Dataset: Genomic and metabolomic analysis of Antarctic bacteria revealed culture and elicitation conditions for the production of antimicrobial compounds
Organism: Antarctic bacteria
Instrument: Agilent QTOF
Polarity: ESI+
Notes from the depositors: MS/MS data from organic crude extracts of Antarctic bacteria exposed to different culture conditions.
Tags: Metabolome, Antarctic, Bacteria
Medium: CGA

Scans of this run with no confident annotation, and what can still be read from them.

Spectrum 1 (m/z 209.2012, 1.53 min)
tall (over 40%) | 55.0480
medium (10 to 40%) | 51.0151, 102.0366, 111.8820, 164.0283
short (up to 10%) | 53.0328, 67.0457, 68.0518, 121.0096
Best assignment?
Tentative composition C13H25N2+. A better scan would help confirm this. Some main peaks are unassigned, so the spectrum may be mixed.

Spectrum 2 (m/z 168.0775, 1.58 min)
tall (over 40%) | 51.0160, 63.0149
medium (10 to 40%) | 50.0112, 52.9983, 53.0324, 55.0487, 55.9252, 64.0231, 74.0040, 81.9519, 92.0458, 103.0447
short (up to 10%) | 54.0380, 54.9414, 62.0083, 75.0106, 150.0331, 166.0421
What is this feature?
Tentative composition C7H10N3O2+. A better scan would help confirm this. Some main peaks are unassigned, so the spectrum may be mixed.

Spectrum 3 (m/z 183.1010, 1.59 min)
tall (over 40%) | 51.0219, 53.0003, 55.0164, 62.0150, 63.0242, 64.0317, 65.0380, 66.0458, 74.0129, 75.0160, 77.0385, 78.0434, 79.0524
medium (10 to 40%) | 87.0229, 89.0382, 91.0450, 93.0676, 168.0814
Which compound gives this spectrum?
Likely formula C10H14O3 ([M+H]+, ion C10H15O3+).
Peaks:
  51.0219 C4H3+
  55.0164 C3H3O+
  63.0242 C5H3+
  65.0380 C5H5+
  77.0385 C6H5+
  79.0524 C6H7+
  89.0382 C7H5+

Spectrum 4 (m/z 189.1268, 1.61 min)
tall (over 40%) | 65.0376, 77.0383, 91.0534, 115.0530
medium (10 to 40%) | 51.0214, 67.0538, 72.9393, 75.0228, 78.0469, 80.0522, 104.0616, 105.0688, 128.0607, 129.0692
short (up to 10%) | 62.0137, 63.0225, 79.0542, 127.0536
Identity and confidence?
Tentative composition C13H17O+. This spectrum alone may not be enough to confirm it.
Peaks:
  51.0214 C4H3+
  63.0225 C5H3+
  65.0376 C5H5+
  67.0538 C5H7+
  77.0383 C6H5+
  79.0542 C6H7+
  91.0534 C7H7+
  105.0688 C8H9+
  115.0530 C9H7+
  127.0536 C10H7+
  129.0692 C10H9+

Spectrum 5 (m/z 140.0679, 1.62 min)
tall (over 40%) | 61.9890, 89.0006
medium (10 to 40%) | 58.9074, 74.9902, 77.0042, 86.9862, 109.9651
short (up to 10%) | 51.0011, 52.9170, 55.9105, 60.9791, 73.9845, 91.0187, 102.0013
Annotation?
Composition C5H11NNaO2+; not identified further. This ion alone may not settle the call. Some main peaks are unassigned, so the spectrum may be mixed.

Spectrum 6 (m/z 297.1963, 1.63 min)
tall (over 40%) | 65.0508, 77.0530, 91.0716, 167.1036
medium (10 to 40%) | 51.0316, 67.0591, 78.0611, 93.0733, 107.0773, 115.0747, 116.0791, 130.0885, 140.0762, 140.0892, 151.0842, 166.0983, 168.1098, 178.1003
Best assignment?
Composition C19H25N2O+; not identified further. A better scan would help confirm this. Some main peaks are unassigned, so the spectrum may be mixed.

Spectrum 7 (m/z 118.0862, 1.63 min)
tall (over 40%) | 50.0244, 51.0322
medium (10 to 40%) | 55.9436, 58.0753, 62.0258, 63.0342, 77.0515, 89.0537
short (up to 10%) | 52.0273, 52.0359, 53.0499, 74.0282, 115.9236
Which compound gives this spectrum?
Composition C5H12NO2+; not identified further.

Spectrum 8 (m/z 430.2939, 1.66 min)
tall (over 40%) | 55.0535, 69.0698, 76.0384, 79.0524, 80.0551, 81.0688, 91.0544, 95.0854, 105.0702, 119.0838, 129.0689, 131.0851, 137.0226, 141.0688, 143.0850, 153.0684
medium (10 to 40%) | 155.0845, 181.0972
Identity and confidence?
Tentative composition C26H40NO4+.
Peaks:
  55.0535 C4H7+
  69.0698 C5H9+
  76.0384 C2H6NO2+
  79.0524 C6H7+
  81.0688 C6H9+
  91.0544 C7H7+
  95.0854 C7H11+
  105.0702 C8H9+
  119.0838 C9H11+
  129.0689 C10H9+
  131.0851 C10H11+
  137.0226 C7H5O3+
  141.0688 C11H9+
  143.0850 C11H11+
  153.0684 C12H9+
  155.0845 C12H11+

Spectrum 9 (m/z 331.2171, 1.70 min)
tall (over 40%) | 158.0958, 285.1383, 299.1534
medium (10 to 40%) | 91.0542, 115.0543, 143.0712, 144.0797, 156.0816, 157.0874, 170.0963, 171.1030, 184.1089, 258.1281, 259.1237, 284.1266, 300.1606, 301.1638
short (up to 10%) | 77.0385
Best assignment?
[M]+ of C23H27N2; best candidate, uncertain: CN1C(=CC2=[N+](C)c3ccccc3C2(C)C)C(C)(C)c2ccccc21.
Structure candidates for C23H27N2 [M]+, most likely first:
  CN1C(=CC2=[N+](C)c3ccccc3C2(C)C)C(C)(C)c2ccccc21: 0.59
  none of these: 0.41
Peaks:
  77.0385 C6H5+
  91.0542 C7H7+
  115.0543 C9H7+
  144.0797 C10H10N+
  156.0816 C11H10N+
  158.0958 C11H12N+
  170.0963 C12H12N+
  258.1281 C19H16N+
  259.1237 C18H15N2+

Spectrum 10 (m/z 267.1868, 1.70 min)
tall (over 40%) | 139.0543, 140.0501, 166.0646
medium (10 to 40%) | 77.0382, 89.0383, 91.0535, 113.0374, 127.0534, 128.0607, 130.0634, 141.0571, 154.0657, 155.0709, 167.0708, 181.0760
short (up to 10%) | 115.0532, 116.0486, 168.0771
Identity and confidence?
Probably not a sample metabolite as such: calcium adduct ion, CaC14H29NO+.

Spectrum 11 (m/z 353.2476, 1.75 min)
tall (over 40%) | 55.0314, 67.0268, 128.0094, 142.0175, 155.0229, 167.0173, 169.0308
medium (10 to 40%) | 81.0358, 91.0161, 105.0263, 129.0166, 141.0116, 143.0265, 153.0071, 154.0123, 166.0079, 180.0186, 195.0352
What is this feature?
Composition C24H33O2+; not identified further. A better scan would help confirm this. Some main peaks are unassigned, so the spectrum may be mixed.

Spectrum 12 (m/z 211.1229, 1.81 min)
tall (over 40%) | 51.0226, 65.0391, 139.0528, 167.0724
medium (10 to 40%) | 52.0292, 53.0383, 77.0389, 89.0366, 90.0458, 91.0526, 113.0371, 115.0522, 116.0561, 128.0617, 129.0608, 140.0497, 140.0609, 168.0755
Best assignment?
Likely formula C14H14N2 ([M+H]+, ion C14H15N2+).
Structure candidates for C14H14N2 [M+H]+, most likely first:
  N,N-diphenylaziridin-1-amine, c1ccc(N(c2ccccc2)N2CC2)cc1: 0.07
  2-ethenyl-1,1-diphenylhydrazine, C=CNN(c1ccccc1)c1ccccc1: 0.05
  none of these: 0.88
Peaks:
  51.0226 C4H3+
  53.0383 C4H5+
  65.0391 C5H5+
  77.0389 C6H5+
  91.0526 C7H7+
  113.0371 C9H5+
  115.0522 C9H7+
  139.0528 C11H7+
  140.0497 C10H6N+

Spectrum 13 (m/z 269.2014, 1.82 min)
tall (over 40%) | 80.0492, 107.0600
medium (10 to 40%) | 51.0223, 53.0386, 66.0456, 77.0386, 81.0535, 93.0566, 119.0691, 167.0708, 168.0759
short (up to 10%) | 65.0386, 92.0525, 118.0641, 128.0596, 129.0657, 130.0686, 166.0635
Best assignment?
[M+H]+ of C18H24N2, probably 6PPD, CC(C)CC(C)Nc1ccc(Nc2ccccc2)cc1. Likely class: Organonitrogen compounds.
Structure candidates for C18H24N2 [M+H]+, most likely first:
  6PPD, CC(C)CC(C)Nc1ccc(Nc2ccccc2)cc1: 0.87
  4-N-hexan-2-yl-1-N-phenylbenzene-1,4-diamine, CCCCC(C)Nc1ccc(Nc2ccccc2)cc1: 0.04
  none of these: 0.09
Peaks:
  51.0223 C4H3+
  53.0386 C4H5+
  65.0386 C5H5+
  77.0386 C6H5+ phenyl
  80.0492 C5H6N+
  107.0600 C6H7N2+
  118.0641 C8H8N+

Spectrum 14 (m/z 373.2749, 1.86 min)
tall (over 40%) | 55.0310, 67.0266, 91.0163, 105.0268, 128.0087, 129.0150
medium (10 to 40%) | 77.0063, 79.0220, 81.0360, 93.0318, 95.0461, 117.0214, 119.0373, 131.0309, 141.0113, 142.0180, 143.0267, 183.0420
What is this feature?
Tentative composition C24H37O3+. A better scan would help confirm this. Some main peaks are unassigned, so the spectrum may be mixed.

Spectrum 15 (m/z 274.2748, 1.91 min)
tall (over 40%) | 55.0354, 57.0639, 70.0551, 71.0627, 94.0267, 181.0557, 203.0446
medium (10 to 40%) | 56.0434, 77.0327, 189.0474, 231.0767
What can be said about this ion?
Tentative composition C16H36NO2+. A better scan would help confirm this. Some main peaks are unassigned, so the spectrum may be mixed.

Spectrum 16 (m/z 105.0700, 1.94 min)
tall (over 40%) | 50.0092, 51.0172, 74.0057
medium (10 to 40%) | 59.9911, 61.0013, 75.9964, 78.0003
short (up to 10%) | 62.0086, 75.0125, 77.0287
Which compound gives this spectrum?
Composition C8H9+; not identified further. Some main peaks are unassigned, so the spectrum may be mixed.

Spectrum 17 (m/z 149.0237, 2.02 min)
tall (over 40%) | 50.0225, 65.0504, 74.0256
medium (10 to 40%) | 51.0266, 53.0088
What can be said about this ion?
Tentative composition C8H5O3+. A better scan would help confirm this. Some main peaks are unassigned, so the spectrum may be mixed.

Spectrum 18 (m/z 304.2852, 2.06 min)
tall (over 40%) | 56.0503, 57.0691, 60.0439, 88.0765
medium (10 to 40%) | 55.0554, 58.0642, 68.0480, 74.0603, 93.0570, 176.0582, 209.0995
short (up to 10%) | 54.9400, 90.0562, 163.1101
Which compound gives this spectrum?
Likely formula C17H37NO3 ([M+H]+, ion C17H38NO3+).
Structure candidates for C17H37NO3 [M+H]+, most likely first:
  N,N-bis(2-hydroxyethyl)tridecan-1-amine oxide, CCCCCCCCCCCCC[N+]([O-])(CCO)CCO: 0.12
  CCCCCCCCCCCC[N+]([O-])(CCO)CCCO (in silico): 0.03
  none of these: 0.85
Peaks:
  55.0554 C4H7+
  56.0503 C3H6N+
  57.0691 C4H9+
  58.0642 C3H8N+
  60.0439 C2H6NO+
  68.0480 C4H6N+
  74.0603 C3H8NO+
  88.0765 C4H10NO+
  90.0562 C3H8NO2+

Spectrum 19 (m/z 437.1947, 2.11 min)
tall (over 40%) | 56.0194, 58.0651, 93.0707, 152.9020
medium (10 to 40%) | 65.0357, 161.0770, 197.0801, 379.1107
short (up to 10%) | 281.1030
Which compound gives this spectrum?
Tentative composition C24H30NaO6+. A better scan would help confirm this. Some main peaks are unassigned, so the spectrum may be mixed.

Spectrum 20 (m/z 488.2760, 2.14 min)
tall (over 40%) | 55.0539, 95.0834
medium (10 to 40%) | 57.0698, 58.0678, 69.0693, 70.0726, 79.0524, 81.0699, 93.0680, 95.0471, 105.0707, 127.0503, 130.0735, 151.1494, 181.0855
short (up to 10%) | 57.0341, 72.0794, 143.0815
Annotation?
Tentatively the lipid LPE 17:1 (C22H44NO7P, [M+Na]+). This ion alone may not settle the call.
Peaks:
  55.0539 C4H7+
  57.0341 C3H5O+
  57.0698 C4H9+
  69.0693 C5H9+
  72.0794 C4H10N+
  81.0699 C6H9+
  95.0471 C4H8NaO+
  105.0707 C8H9+
  181.0855 C10H13O3+

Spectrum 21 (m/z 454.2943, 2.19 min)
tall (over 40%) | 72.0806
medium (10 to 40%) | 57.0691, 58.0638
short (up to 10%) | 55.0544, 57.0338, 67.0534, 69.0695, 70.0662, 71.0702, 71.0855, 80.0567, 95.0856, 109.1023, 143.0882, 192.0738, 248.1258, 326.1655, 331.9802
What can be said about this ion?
Probably LPE 16:0, C21H44NO7P, as [M+H]+. A better scan would help confirm this.
Peaks:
  55.0544 C4H7+
  57.0338 C3H5O+
  57.0691 C4H9+
  58.0638 C3H8N+
  67.0534 C5H7+
  70.0662 C4H8N+
  71.0855 C5H11+
  72.0806 C4H10N+
  109.1023 C8H13+

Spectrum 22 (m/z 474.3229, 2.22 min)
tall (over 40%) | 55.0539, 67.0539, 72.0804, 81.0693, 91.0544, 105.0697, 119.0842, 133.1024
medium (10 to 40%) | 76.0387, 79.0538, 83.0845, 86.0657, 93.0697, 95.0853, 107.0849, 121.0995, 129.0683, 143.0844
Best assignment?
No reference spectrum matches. Ranked ion formulas (unconfirmed): C28H44NO5+ (score 0.10, explains 87%). Small ions: 105.0697 C8H9+, 95.0853 C7H11+, 93.0697 C7H9+, 91.0544 C7H7+, 83.0845 C6H11+, 76.0387 C2H6NO2+, 72.0804 C4H10N+, 55.0539 C4H7+.

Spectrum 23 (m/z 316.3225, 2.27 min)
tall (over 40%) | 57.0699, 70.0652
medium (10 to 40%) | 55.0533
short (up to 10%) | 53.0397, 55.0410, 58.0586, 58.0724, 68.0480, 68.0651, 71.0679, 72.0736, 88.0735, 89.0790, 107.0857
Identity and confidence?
[M+H]+ of C19H41NO2; a weak lead is 2-[2-hydroxyethyl(pentadecyl)amino]ethanol, CCCCCCCCCCCCCCCN(CCO)CCO or something close to it. Likely class: Organonitrogen compounds.
Structure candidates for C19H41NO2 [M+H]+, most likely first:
  2-[2-hydroxyethyl(pentadecyl)amino]ethanol, CCCCCCCCCCCCCCCN(CCO)CCO: 0.56
  none of these: 0.44
Peaks:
  55.0533 C4H7+
  57.0699 C4H9+
  70.0652 C4H8N+

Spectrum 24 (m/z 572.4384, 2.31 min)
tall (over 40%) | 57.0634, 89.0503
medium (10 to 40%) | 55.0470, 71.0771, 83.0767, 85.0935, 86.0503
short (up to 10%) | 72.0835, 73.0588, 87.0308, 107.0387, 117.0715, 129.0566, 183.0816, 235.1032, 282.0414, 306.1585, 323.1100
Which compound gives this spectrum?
Tentative composition C28H62NO10+. A better scan would help confirm this. Some main peaks are unassigned, so the spectrum may be mixed.

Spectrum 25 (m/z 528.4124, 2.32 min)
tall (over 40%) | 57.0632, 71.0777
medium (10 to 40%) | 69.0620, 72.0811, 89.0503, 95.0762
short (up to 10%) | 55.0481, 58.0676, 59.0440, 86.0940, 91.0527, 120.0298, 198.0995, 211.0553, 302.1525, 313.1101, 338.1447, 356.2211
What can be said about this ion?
Tentative composition C26H58NO9+. A better scan would help confirm this. Some main peaks are unassigned, so the spectrum may be mixed.
